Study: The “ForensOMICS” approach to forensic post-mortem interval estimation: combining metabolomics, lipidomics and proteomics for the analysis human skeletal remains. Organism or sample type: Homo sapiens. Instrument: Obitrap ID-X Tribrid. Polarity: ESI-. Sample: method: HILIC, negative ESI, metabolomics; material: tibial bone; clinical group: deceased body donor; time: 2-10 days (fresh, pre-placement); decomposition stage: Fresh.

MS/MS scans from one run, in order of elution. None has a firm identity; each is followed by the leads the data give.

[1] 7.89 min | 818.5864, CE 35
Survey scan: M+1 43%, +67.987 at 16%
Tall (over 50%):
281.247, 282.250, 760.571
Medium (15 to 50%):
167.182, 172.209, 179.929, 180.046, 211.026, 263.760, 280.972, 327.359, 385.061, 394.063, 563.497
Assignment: Composition C44H85NO10P-; not identified further. This scan alone may not settle the call.

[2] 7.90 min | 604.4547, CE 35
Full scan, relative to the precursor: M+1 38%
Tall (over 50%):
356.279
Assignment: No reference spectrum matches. Candidate ion formulas, none certain: C36H62NO6- 0.20.

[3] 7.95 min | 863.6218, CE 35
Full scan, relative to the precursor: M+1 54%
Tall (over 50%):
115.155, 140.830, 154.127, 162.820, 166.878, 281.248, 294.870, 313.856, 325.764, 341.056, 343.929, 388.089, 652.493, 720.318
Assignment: Composition C47H89N2NaO8P-; not identified further. Another ion of the same compound would help confirm this. Much of the strong signal is not assigned to this ion.

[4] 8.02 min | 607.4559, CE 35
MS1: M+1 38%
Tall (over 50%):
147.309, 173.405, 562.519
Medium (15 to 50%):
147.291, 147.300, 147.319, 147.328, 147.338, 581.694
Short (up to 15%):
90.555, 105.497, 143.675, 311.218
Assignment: Ion formula probably C36H63O7-. Much of the strong signal is not assigned to this ion.

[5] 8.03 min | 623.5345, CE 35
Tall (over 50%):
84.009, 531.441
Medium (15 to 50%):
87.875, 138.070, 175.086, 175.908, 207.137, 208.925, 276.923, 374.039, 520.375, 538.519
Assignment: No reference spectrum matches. Candidate ion formulas, none certain: C37H71N2O5- 0.30. The spectrum may be mixed.

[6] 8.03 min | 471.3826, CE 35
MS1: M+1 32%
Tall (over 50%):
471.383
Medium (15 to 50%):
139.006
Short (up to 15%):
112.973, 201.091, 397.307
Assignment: Ion formula probably C31H51O3-.

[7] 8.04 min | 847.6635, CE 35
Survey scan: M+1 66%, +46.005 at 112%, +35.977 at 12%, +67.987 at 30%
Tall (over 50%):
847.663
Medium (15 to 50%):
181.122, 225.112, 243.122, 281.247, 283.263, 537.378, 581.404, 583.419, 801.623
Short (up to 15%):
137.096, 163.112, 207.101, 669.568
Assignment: Peaks explained: 283.263 C18H35O2-, 281.247 C18H33O2-, 181.122 C11H17O2-. Ion formula probably C51H91O9-.

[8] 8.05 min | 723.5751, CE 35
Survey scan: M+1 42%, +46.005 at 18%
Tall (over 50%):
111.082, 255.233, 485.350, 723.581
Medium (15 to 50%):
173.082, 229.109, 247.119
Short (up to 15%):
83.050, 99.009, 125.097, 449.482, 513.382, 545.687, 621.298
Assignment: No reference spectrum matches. No confident formula.

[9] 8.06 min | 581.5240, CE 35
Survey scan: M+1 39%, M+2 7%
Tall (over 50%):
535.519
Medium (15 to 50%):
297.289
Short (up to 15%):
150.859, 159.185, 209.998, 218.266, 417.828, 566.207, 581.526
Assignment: Assigned ions: 535.519 C34H67N2O2-, 297.289 C18H37N2O-. Ion formula probably C35H69N2O4-. Class: Fatty Acyls. Confidence 0.81.

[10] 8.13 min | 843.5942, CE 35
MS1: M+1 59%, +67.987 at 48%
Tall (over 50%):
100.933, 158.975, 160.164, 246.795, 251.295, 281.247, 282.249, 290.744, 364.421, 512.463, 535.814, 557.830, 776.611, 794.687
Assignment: Ion formula probably C48H84NaO10-. Another ion of the same compound would help confirm this. Much of the strong signal is not assigned to this ion.

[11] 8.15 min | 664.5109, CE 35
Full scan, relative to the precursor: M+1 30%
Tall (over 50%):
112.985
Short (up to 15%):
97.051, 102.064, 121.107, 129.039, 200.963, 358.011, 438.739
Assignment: Ion formula probably C37H71NNaO7-. Another ion of the same compound would help confirm this. Confidence 0.58.

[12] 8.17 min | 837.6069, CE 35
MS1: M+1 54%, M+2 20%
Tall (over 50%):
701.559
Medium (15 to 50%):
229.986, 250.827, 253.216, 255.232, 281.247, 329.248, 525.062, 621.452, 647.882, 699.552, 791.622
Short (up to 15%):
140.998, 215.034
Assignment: Ion formula probably C45H87N2NaO8P-. Another ion of the same compound would help confirm this. Confidence 0.77.

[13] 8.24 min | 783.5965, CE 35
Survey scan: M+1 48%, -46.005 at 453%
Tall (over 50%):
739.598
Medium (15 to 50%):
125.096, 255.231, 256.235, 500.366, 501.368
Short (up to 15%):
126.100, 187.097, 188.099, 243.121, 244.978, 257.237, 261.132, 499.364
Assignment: Composition C45H83O10-; not identified further. Another ion of the same compound would help confirm this.

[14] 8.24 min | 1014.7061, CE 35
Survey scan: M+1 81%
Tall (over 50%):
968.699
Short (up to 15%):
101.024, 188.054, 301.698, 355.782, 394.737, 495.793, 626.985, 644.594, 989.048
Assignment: Main product ions: 968.699 C54H98NO13-, 644.594 C42H78NO3-, 101.024 C4H5O3-. Ion formula probably C55H100NO15-. Confidence 0.65.

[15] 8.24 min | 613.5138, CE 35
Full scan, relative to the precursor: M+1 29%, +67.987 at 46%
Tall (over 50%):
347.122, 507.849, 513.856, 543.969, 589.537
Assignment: Likely inorganic or metal-containing ion. Confidence 0.65.

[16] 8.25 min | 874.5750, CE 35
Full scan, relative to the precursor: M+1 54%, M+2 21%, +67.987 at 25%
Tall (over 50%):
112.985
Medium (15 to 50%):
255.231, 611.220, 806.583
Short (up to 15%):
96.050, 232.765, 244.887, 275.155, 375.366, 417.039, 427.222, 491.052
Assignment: Ion formula probably C44H86NNaO12P-. Another ion of the same compound would help confirm this. Confidence 0.87.

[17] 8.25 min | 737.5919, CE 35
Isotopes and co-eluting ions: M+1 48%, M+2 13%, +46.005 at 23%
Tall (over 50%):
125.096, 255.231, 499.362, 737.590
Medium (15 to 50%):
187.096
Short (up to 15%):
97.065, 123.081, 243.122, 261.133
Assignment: Ion formula probably C44H81O8-.

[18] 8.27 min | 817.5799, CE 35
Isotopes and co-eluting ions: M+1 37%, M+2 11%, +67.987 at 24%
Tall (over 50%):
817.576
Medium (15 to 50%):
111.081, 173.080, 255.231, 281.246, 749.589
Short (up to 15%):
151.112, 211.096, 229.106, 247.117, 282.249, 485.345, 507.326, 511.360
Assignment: Likely formula C45H82O8 ([M-H+HCOONa]-, ion C46H82NaO10-). Another ion of the same compound would help confirm this. Confidence 0.76.

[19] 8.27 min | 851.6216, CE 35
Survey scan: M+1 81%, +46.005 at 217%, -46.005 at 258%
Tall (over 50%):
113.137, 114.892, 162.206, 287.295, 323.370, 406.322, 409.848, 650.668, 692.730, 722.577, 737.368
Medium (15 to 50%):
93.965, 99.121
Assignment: Ion formula probably C46H89N2NaO8P-. Another ion of the same compound would help confirm this.

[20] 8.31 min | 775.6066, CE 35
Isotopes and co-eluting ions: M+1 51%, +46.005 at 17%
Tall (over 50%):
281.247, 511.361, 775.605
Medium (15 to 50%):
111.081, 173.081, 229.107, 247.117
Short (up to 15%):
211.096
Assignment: Peaks explained: 511.361 C29H51O7-, 281.247 C18H33O2-, 111.081 C7H11O-. Ion formula probably C47H83O8-.

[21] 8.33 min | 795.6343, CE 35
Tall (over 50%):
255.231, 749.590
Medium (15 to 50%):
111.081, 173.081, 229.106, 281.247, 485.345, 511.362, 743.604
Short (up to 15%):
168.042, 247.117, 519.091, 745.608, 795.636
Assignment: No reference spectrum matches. No confident formula. Precursor loses C2H6O to 749.590. The spectrum may be mixed.

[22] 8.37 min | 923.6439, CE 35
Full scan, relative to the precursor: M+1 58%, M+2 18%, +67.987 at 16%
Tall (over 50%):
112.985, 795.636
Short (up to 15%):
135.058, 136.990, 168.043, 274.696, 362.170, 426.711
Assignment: Ion formula probably C49H93N2NaO10P-. Another ion of the same compound would help confirm this. Confidence 0.83.

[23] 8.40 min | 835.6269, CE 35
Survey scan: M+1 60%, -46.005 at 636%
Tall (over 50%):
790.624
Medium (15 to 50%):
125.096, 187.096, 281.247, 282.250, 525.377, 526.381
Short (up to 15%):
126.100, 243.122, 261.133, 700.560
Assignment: Composition C49H87O10-; not identified further. This scan alone may not settle the call. Much of the strong signal is not assigned to this ion.

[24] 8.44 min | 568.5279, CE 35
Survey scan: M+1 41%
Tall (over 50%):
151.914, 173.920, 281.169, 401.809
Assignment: Likely inorganic or metal-containing ion. Confidence 0.65.

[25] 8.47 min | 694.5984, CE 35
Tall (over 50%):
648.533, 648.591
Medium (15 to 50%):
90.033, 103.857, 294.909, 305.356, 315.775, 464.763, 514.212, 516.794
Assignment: Likely inorganic or metal-containing ion. Confidence 0.65.

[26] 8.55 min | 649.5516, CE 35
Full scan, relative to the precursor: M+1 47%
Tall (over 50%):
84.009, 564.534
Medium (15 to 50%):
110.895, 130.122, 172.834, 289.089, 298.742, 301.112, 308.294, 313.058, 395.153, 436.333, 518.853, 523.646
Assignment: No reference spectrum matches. Candidate ion formulas, none certain: C39H73N2O5- 0.09.

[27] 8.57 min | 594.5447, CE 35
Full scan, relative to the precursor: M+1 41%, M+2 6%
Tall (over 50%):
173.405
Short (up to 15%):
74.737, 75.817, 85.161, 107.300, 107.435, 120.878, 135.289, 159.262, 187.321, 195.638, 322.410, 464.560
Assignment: Ion formula probably C37H72NO4-. Another ion of the same compound would help confirm this. Much of the strong signal is not assigned to this ion.

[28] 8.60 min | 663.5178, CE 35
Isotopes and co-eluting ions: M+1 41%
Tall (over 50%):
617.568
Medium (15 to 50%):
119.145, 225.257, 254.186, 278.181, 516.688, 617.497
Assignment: Ion formula probably C38H70F3O5-. Another ion of the same compound would help confirm this. Much of the strong signal is not assigned to this ion.

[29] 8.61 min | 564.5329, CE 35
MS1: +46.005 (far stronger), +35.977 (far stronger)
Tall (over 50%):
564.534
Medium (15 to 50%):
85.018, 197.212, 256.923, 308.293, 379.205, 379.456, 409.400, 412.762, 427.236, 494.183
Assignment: Ion formula probably C36H70NO3-. This scan alone may not settle the call. Much of the strong signal is not assigned to this ion.
